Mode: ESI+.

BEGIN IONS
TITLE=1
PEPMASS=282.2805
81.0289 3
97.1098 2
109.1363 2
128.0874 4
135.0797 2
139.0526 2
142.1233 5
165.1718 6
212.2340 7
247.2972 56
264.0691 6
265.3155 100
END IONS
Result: Tentative composition C18H36NO+. Much of the strong signal is not assigned to this ion. RT 9.9 min.

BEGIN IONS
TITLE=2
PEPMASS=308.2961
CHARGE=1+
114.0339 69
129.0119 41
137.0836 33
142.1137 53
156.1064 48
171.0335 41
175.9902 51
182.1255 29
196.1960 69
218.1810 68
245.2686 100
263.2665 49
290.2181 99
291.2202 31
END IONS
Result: Tentative composition C20H38NO+. This scan alone may not settle the call. Much of the strong signal is not assigned to this ion. RT 9.9 min.

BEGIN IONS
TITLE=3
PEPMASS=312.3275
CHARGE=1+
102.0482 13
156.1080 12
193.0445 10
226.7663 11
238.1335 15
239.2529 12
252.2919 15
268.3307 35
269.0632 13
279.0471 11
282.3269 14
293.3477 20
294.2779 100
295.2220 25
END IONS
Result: Tentative composition C20H42NO+. This scan alone may not settle the call. Much of the strong signal is not assigned to this ion. RT 10.0 min.

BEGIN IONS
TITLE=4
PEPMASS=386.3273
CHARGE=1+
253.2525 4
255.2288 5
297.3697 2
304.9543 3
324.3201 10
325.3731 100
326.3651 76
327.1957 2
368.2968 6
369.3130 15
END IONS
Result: Tentative composition C22H44NO4+. This scan alone may not settle the call. Much of the strong signal is not assigned to this ion. RT 10.0 min.

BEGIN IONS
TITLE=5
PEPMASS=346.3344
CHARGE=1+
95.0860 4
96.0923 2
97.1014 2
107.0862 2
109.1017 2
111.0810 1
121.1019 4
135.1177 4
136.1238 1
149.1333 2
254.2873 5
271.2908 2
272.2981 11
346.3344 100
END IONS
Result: Small ions: 135.1177 C10H15+, 121.1019 C9H13+, 111.0810 C7H11O+, 109.1017 C8H13+, 107.0862 C8H11+, 97.1014 C7H13+, 95.0860 C7H11+. RT 10.0 min.

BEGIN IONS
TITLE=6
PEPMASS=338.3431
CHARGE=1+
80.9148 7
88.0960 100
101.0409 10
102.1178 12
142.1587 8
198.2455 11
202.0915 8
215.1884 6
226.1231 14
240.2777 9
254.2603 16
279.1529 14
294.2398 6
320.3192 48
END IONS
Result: Tentative composition C22H44NO+. Another ion of the same compound would help confirm this. Much of the strong signal is not assigned to this ion. RT 10.0 min.

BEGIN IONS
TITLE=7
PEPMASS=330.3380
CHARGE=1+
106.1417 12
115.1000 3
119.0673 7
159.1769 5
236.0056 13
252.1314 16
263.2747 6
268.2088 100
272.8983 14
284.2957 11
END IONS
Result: Tentative composition C20H44NO2+. Much of the strong signal is not assigned to this ion. RT 10.0 min.

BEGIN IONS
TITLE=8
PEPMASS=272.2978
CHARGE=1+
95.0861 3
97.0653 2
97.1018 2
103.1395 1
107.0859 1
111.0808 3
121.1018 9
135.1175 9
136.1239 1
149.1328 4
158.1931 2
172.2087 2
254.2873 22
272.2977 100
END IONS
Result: Mass differences fit H2O to 254.2873. RT 10.1 min.

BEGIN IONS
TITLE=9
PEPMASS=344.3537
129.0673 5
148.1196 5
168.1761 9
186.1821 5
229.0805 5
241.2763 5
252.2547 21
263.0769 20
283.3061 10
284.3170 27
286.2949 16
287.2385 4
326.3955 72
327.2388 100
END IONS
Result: Tentative composition C21H46NO2+. Much of the strong signal is not assigned to this ion. RT 10.1 min.

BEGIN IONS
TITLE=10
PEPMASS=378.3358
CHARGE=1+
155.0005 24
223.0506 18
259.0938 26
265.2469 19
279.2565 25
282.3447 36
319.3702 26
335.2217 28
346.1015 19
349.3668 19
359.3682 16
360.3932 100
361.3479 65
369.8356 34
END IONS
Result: The ion is C22H45NNaO2+. Another ion of the same compound would help confirm this. Much of the strong signal is not assigned to this ion. RT 10.1 min.

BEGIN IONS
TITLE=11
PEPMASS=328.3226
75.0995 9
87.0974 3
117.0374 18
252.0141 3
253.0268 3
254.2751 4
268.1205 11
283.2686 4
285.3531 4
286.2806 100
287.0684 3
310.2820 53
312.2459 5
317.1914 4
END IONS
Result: Tentative composition C20H42NO2+. Much of the strong signal is not assigned to this ion. RT 10.1 min.

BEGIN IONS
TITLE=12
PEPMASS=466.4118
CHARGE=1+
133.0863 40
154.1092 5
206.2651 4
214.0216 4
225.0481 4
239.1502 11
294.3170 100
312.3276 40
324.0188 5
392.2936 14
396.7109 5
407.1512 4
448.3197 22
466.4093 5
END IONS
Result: Tentative composition C25H56NO6+. Much of the strong signal is not assigned to this ion. RT 10.2 min.

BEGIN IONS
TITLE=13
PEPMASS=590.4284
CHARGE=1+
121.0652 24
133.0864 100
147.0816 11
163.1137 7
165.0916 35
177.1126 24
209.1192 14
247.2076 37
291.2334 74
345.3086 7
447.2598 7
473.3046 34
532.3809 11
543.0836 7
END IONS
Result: Tentatively CCCCCCCCCc1ccc(OCCOCCOCCOCCOCCOCCOCCOCCO)cc1 or a related isomer (C31H56O9, [M+NH4]+). RT 10.2 min.
Peak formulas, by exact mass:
121.0652 C8H9O+
147.0816 C10H11O+
165.0916 C10H13O2+
247.2076 C17H27O+
291.2334 C19H31O2+
447.2598 C22H39O9+
Candidates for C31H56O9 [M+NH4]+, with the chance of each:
CCCCCCCCCc1ccc(OCCOCCOCCOCCOCCOCCOCCOCCO)cc1, p=0.33
CCC(C)CCC(CC)c1ccc(OCCOCCOCCOCCOCCOCCOCCOCCO)cc1, p=0.04
CCCCCCC(C)(C)c1ccc(OCCOCCOCCOCCOCCOCCOCCOCCO)cc1, p=0.04
CCCCC(CCCC)c1ccc(OCCOCCOCCOCCOCCOCCOCCOCCO)cc1, p=0.03
other, p=0.56

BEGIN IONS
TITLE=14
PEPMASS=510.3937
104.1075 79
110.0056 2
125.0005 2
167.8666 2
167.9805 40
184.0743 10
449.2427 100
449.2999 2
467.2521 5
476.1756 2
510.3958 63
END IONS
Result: Tentative composition C26H57NO6P+. This scan alone may not settle the call. RT 10.3 min.

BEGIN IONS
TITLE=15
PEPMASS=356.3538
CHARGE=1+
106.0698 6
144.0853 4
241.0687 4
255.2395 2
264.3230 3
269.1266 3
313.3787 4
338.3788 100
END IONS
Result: Tentative composition C22H46NO2+. This scan alone may not settle the call. Much of the strong signal is not assigned to this ion. RT 10.4 min.

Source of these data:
Organism: Homo sapiens
Acquired on: LTQ Orbitrap Velos
Sample metadata: treatment: viral protein S plasmid; time: 48 h; strain: HEK293T; material: cells
Dataset: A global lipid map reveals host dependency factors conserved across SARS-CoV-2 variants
